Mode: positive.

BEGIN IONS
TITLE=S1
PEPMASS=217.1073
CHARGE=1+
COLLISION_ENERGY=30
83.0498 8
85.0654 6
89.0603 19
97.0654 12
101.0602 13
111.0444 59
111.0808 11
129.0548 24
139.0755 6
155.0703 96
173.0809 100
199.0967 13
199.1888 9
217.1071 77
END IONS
[M+H]+ of C10H16O5; a weak lead is Lactone G (AA-DEG), O=C1CCCCC(=O)OCCOCCO1 or something close to it. Elutes at 8.3 min.
Assigned peaks: 217.1071 C10H17O5+ (precursor); 199.0967 C10H15O4+ loss of H2O; 173.0809 C8H13O4+ loss of C2H4O; 155.0703 C8H11O3+ loss of C2H6O2; 139.0755 C8H11O2+ loss of C2H6O3; 129.0548 C6H9O3+ loss of C4H8O2; 111.0808 C7H11O+; 111.0444 C6H7O2+; 101.0602 C5H9O2+; 97.0654 C6H9O+; 89.0603 C4H9O2+; 85.0654 C5H9O+; 83.0498 C5H7O+
Ranked candidates for C10H16O5 [M+H]+: Lactone G (AA-DEG), O=C1CCCCC(=O)OCCOCCO1 (30%); other (70%)

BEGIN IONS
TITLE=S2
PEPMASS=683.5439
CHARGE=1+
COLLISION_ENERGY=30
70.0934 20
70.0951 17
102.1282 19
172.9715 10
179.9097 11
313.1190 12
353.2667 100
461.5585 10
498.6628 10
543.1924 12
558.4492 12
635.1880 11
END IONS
Best ion formula, uncertain: C38H76NaO8+. Another ion of the same compound would help confirm this. Elutes at 8.3 min.

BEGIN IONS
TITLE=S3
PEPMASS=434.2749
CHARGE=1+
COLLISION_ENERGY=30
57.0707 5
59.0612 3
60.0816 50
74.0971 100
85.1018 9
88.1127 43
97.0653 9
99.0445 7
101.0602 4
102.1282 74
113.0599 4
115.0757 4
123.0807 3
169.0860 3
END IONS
Formula candidates: C21H40NO8+ (94% of fragment height). If C21H40NO8+: peaks explained: 113.0599 C6H9O2+, 101.0602 C5H9O2+, 99.0445 C5H7O2+, 97.0653 C6H9O+, 85.1018 C6H13+, 57.0707 C4H9+. Elutes at 8.2 min.

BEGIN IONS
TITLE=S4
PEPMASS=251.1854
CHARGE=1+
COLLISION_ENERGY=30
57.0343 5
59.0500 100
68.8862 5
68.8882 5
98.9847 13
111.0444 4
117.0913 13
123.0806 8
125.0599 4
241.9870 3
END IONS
[M+H]+ of C12H26O5; a weak lead is Tetrapropylene glycol, CC(O)COC(C)COC(C)COC(C)CO or something close to it. Elutes at 8.3 min.
Assigned peaks: 123.0806 C8H11O+; 117.0913 C6H13O2+; 59.0500 C3H7O+; 57.0343 C3H5O+
Ranked candidates for C12H26O5 [M+H]+: Tetrapropylene glycol, CC(O)COC(C)COC(C)COC(C)CO (32%); CC(O)COCC(C)OC(C)COCC(C)O (7%); 1-[2-[2-(2-hydroxypropoxy)propoxy]propoxy]propan-2-ol, CC(O)COCC(C)OCC(C)OCC(C)O (6%); 3-[3-[3-(3-hydroxypropoxy)propoxy]propoxy]propan-1-ol, OCCCOCCCOCCCOCCCO (4%); other (51%)

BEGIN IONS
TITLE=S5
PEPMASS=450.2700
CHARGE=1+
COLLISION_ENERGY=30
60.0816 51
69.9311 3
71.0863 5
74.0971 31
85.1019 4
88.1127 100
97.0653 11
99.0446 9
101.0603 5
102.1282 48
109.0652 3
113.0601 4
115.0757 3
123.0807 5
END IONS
Formula candidates: C21H40NO9+ (95% of fragment height). If C21H40NO9+: fragments: 123.0807 C8H11O+, 113.0601 C6H9O2+, 101.0603 C5H9O2+, 99.0446 C5H7O2+, 97.0653 C6H9O+, 85.1019 C6H13+, 71.0863 C5H11+. The spectrum may be mixed. Elutes at 8.3 min.

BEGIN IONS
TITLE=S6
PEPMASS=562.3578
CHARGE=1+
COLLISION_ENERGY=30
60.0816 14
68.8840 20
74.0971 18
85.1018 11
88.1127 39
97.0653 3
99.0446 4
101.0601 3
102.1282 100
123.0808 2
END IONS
Formula candidates: C28H52NO10+ (74% of fragment height). By mass alone: 102.1282 C6H16N+, 88.1127 C5H14N+, 85.1018 C6H13+, 74.0971 C4H12N+, 60.0816 C3H10N+. Elutes at 8.3 min.

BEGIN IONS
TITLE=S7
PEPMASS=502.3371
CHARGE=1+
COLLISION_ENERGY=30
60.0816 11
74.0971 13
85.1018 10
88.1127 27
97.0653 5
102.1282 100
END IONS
Formula candidates: C26H48NO8+ (77% of fragment height). If C26H48NO8+: peaks explained: 102.1282 C6H16N+, 97.0653 C6H9O+, 88.1127 C5H14N+, 85.1018 C6H13+, 74.0971 C4H12N+, 60.0816 C3H10N+. Elutes at 8.3 min.

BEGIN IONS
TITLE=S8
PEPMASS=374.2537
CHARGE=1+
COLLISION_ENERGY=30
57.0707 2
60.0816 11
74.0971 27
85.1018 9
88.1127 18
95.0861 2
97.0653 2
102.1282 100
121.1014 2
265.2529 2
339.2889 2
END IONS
Best ion formula, uncertain: C19H36NO6+. The spectrum may be mixed. Elutes at 8.2 min.
Assigned peaks: 102.1282 C6H16N+; 88.1127 C5H14N+; 85.1018 C6H13+; 74.0971 C4H12N+; 60.0816 C3H10N+

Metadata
Organism or sample type: Homo sapiens
Acquired on: Thermo Q Exactive Orbitrap
Strain: MiaPaCa-2
Material: pancreatic cancer cells
Extract: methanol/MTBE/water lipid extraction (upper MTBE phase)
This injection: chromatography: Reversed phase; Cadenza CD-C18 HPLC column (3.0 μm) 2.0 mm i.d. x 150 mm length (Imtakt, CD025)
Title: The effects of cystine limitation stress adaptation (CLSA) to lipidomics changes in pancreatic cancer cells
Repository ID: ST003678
